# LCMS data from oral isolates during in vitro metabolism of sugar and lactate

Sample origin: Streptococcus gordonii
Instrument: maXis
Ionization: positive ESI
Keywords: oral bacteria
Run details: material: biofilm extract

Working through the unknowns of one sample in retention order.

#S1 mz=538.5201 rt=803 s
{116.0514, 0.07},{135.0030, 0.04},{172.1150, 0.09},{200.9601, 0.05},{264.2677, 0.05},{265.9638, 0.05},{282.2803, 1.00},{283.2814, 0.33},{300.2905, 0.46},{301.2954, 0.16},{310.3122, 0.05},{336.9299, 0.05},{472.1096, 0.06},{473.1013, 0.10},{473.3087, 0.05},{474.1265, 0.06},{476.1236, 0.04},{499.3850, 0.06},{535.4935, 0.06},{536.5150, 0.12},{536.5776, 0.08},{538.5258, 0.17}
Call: Tentatively the lipid Cer 34:1;O2 (C34H67NO3, [M+H]+).
Fragment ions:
  264.2677 C18H34N+
  282.2803 C18H36NO+
  300.2905 C18H38NO2+
  310.3122 C20H40NO+

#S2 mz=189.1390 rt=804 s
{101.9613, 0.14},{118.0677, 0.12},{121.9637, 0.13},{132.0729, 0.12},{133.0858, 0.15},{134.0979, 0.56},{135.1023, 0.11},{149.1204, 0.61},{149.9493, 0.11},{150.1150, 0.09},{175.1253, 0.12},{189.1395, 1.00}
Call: C12H17N2+; most likely C12H16N2 as [M+H]+. No structure assigned.
Possible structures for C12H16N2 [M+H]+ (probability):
  Ipidacrine, Nc1c2c(nc3c1CCC3)CCCC2 (0.34)
  2-(2,3,5,6-tetramethylanilino)acetonitrile, Cc1cc(C)c(C)c(NCC#N)c1C (0.03)
  other (0.63)
Fragment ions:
  134.0979 C9H12N+
  189.1395 precursor

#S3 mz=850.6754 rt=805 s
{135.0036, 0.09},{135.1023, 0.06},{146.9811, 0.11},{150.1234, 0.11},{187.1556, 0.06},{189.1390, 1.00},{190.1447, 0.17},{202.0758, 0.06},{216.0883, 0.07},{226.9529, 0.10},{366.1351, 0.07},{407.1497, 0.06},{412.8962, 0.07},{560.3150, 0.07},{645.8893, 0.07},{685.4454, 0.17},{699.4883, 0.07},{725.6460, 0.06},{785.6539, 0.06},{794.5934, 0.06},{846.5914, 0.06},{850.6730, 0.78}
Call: Ion formula probably C48H93NNaO9+. This ion alone may not settle the call. Some main peaks are unassigned, so the spectrum may be mixed.

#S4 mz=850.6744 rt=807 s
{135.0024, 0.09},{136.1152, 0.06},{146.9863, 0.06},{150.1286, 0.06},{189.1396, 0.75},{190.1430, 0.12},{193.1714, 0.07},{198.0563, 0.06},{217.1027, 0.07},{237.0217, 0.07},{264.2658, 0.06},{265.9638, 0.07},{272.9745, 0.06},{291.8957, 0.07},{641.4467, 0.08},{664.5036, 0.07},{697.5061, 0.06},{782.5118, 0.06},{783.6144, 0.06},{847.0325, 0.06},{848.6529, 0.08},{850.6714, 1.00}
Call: Ion formula probably C48H93NNaO9+. This ion alone may not settle the call.

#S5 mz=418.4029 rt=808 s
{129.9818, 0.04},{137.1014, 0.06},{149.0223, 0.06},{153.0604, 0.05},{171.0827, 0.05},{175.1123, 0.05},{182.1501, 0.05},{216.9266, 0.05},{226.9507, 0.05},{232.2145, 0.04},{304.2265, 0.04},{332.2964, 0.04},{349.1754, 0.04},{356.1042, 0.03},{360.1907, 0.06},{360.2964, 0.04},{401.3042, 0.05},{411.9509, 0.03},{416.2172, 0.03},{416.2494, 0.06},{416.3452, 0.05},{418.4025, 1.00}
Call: Ion formula probably C26H53NNaO+. This ion alone may not settle the call.

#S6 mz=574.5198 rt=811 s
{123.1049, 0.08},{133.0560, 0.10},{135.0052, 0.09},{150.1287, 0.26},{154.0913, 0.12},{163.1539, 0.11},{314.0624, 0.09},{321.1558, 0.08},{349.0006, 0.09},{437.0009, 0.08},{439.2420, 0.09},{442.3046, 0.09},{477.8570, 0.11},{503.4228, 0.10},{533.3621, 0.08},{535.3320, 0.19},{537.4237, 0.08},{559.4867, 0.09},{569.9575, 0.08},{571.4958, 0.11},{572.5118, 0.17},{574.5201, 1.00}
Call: Fragments with one fitting formula: 163.1539 C6H19N4O+, 150.1287 C10H16N+.

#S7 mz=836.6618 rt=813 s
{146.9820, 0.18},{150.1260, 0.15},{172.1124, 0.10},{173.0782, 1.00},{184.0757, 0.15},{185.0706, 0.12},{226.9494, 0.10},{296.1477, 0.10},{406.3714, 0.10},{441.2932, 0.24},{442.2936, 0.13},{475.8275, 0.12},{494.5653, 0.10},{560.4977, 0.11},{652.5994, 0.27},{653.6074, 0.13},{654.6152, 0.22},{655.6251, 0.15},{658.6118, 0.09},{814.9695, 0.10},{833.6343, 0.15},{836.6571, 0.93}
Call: Tentatively the lipid HexCer 41:1;O3 (C47H91NO9, [M+Na]+). This ion alone may not settle the call.
Fragment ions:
  172.1124 C12H14N+
  173.0782 C6H14NaO4+
  184.0757 C12H10NO+
  406.3714 C26H48NO2+
  494.5653 C34H72N+
  653.6074 C41H81O5+
  655.6251 C41H83O5+
  836.6571 precursor

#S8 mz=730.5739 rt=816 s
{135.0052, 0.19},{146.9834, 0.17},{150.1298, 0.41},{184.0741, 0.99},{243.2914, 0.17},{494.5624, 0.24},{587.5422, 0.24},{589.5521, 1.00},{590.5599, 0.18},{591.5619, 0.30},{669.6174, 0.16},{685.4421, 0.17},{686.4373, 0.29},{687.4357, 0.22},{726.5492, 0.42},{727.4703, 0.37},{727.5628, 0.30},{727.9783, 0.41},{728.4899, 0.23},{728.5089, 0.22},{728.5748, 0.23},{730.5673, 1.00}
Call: Ion formula probably C41H81NO7P+. A better scan would help confirm this.
